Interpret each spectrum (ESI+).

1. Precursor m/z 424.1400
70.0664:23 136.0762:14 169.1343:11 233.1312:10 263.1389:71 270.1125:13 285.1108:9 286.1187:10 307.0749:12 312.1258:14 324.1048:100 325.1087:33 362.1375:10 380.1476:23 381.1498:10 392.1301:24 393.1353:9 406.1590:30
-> Small ions: 169.1343 C9H17N2O+, 136.0762 C8H10NO+. Observed at 2.8 min.

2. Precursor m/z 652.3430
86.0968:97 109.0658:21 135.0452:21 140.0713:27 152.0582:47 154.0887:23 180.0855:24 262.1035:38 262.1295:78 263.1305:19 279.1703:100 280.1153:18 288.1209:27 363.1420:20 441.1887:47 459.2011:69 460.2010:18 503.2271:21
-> Small ions: 140.0713 C7H10NO2+, 109.0658 C7H9O+, 86.0968 C5H12N+. Possible markers: 86.0968 (leucine or isoleucine immonium). Observed at 2.7 min.

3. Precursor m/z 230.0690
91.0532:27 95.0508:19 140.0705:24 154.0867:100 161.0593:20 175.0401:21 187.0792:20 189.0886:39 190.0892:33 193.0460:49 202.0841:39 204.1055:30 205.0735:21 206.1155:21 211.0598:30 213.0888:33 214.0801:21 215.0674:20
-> Small ions: 154.0867 C8H12NO2+. Observed at 2.8 min.

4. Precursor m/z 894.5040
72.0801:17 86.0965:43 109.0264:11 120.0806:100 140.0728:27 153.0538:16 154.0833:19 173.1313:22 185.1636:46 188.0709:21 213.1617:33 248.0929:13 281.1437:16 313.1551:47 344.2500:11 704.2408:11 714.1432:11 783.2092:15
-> Small ions: 120.0806 C8H10N+, 86.0965 C5H12N+. Possible markers: 120.0806 (phenylalanine immonium), 86.0965 (leucine or isoleucine immonium). Observed at 2.8 min.

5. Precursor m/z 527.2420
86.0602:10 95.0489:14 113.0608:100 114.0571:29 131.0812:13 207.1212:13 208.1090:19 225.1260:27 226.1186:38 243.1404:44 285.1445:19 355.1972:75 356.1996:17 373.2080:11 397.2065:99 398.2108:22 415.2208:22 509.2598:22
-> Small ions: 131.0812 C5H11N2O2+, 86.0602 C4H8NO+. Observed at 2.7 min.

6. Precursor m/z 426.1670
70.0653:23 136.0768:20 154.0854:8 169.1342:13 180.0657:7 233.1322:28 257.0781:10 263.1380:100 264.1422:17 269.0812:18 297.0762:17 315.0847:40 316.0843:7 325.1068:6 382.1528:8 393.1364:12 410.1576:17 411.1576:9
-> Small ions: 169.1342 C9H17N2O+, 70.0653 C4H8N+. Possible markers: 70.0653 (proline immonium). Tentative formulas, best first: C22H24N3O6+ (score 0.39, explains 73%). Observed at 2.8 min.

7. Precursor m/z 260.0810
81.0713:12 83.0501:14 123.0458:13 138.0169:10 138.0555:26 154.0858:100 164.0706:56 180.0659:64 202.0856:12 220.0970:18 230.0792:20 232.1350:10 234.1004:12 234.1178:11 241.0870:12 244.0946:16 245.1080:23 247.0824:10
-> Small ions: 138.0555 C7H8NO2+, 83.0501 C5H7O+. Observed at 2.8 min.

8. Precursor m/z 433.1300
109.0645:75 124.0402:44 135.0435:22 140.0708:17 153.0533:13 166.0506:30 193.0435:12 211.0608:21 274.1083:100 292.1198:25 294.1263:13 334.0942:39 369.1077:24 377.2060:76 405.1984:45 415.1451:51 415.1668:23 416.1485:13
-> Small ions: 140.0708 C7H10NO2+, 124.0402 C6H6NO2+. Observed at 2.7 min.

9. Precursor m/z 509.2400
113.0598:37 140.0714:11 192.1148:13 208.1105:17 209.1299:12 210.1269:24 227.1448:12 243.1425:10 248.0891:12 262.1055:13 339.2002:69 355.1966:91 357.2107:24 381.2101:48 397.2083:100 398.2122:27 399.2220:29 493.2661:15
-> Small ions: 140.0714 C7H10NO2+, 113.0598 C6H9O2+. Observed at 2.7 min.

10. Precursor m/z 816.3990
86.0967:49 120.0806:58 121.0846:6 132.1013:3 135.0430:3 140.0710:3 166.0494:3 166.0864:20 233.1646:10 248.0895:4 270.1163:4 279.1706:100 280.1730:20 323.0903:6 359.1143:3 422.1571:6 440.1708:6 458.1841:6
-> Small ions: 120.0806 C8H10N+, 86.0967 C5H12N+. Possible markers: 120.0806 (phenylalanine immonium), 86.0967 (leucine or isoleucine immonium). Observed at 2.7 min.

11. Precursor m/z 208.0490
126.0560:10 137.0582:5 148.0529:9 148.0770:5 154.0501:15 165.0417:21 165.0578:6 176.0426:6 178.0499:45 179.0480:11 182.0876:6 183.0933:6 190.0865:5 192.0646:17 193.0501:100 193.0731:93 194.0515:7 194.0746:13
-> Small ions: 154.0501 C7H8NO3+, 126.0560 C6H8NO2+. Observed at 2.9 min.

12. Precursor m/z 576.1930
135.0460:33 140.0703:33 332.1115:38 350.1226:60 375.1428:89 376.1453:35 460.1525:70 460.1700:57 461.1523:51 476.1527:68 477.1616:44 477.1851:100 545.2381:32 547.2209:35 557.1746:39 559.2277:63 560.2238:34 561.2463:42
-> Unassigned. Observed at 2.9 min.

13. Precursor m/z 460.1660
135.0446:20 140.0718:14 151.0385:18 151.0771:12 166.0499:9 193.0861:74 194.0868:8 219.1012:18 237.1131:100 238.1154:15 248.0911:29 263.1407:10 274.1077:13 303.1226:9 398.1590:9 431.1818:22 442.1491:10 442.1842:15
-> Not annotated. Observed at 2.9 min.

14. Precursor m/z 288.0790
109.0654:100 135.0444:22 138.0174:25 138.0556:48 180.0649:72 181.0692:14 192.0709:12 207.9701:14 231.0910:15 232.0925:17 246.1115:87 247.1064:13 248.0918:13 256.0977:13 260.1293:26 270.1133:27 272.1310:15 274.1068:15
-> Small ions: 109.0654 C7H9O+. Observed at 2.7 min.

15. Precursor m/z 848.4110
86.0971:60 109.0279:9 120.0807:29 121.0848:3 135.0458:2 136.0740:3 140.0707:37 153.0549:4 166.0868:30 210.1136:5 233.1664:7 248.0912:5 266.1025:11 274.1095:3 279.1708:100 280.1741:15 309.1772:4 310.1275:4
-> Small ions: 120.0807 C8H10N+, 86.0971 C5H12N+. Possible markers: 120.0807 (phenylalanine immonium), 86.0971 (leucine or isoleucine immonium). Observed at 2.7 min.

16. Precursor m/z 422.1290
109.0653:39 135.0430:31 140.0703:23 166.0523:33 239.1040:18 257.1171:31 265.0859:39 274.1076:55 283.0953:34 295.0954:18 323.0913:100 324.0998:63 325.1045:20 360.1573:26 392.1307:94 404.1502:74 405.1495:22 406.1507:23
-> Small ions: 109.0653 C7H9O+. Observed at 2.7 min.

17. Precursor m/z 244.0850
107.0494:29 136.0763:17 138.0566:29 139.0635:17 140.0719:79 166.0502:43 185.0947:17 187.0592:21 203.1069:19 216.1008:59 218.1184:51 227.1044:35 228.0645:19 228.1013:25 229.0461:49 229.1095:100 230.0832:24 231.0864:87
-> Small ions: 136.0763 C8H10NO+, 107.0494 C7H7O+. Possible markers: 136.0763 (tyrosine immonium). Observed at 2.8 min.

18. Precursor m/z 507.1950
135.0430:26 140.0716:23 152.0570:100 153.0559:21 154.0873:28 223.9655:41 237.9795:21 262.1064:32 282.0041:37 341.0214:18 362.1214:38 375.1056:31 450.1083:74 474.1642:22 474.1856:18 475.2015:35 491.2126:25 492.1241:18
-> Small ions: 154.0873 C8H12NO2+, 140.0716 C7H10NO2+. Observed at 2.9 min.

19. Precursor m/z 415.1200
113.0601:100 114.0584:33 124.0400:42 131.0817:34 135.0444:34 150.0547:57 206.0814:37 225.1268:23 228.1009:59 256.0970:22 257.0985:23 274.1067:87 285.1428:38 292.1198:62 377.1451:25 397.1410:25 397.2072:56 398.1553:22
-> Small ions: 131.0817 C5H11N2O2+, 124.0400 C6H6NO2+, 113.0601 C6H9O2+. Observed at 2.7 min.

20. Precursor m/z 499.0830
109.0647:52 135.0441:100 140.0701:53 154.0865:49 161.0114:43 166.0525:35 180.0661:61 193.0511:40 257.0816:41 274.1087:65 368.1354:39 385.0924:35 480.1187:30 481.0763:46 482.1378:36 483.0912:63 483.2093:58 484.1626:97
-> Small ions: 154.0865 C8H12NO2+. Observed at 2.9 min.

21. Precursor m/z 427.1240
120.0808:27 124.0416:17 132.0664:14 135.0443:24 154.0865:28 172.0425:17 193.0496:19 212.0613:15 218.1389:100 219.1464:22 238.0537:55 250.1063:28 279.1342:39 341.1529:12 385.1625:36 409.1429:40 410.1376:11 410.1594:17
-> Small ions: 154.0865 C8H12NO2+, 132.0664 C5H10NO3+, 120.0808 C8H10N+. Possible markers: 120.0808 (phenylalanine immonium). Observed at 2.7 min.

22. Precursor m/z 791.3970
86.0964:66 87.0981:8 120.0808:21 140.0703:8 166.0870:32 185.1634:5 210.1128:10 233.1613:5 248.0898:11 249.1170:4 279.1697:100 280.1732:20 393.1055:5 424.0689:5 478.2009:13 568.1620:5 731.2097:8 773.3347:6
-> Small ions: 166.0870 C9H12NO2+, 120.0808 C8H10N+, 86.0964 C5H12N+. Possible markers: 120.0808 (phenylalanine immonium), 86.0964 (leucine or isoleucine immonium). Observed at 2.7 min.

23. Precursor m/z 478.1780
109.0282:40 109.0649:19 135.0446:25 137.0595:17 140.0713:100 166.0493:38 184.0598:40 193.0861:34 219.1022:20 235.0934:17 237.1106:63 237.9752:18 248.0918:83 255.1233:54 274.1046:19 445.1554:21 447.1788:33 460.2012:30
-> Small ions: 140.0713 C7H10NO2+, 109.0649 C7H9O+. Observed at 2.8 min.

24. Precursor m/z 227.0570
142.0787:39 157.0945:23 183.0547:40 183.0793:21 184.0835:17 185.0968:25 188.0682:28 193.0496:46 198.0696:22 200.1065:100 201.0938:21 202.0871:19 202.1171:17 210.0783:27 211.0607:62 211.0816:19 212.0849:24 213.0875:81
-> Unknown. Observed at 2.9 min.

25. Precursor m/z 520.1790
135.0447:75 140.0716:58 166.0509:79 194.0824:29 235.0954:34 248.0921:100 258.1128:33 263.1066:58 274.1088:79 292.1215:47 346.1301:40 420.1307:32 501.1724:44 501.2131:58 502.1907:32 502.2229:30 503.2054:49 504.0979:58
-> Small ions: 140.0716 C7H10NO2+. Tentative formulas, best first: C23H31NNaO11+ (score 0.11, explains 71%). Observed at 2.7 min.

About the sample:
Source: Lecanicillium psalliotae
MS platform: Xevo TQ MS
Strain: H35
Medium: brown rice
Data set: L psaliote H35 pure compared on three substrates
